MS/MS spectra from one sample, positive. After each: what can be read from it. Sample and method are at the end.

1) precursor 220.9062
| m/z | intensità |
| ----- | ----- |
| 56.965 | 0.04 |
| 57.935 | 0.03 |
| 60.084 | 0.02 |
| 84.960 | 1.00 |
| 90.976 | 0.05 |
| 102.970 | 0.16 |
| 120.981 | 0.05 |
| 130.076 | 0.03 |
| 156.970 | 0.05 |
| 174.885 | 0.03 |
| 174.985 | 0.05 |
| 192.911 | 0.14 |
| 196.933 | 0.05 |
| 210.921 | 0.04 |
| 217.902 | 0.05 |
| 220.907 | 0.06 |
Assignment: Likely inorganic or metal-containing ion. (p = 0.80). RT 735 s.

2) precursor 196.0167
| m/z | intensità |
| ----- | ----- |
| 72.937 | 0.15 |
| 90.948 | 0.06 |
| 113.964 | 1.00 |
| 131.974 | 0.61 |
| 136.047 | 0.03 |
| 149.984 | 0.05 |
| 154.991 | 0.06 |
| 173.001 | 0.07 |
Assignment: Likely inorganic or metal-containing ion. (p = 0.80). RT 733 s.

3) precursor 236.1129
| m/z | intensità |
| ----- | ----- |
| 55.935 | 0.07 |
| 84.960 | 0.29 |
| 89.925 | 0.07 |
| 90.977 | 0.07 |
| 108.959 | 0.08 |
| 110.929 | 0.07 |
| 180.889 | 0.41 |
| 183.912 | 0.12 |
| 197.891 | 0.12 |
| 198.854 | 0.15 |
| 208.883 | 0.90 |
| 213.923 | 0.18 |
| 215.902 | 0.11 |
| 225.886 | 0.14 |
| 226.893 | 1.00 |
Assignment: Likely inorganic or metal-containing ion. (p = 0.80). RT 734 s.

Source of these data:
Organism: Homo sapiens
Acquired on: Q Exactive
Preparation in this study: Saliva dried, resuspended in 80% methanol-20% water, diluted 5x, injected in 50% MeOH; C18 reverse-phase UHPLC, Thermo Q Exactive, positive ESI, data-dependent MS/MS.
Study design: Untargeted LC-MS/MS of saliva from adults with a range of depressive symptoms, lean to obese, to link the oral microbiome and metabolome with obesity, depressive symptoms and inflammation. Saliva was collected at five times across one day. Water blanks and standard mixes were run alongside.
Run details: extract: 80% methanol; time: 19:00 h; material: saliva
Dataset: SEED - Saliva Dataset
Keywords: saliva, human, SEED
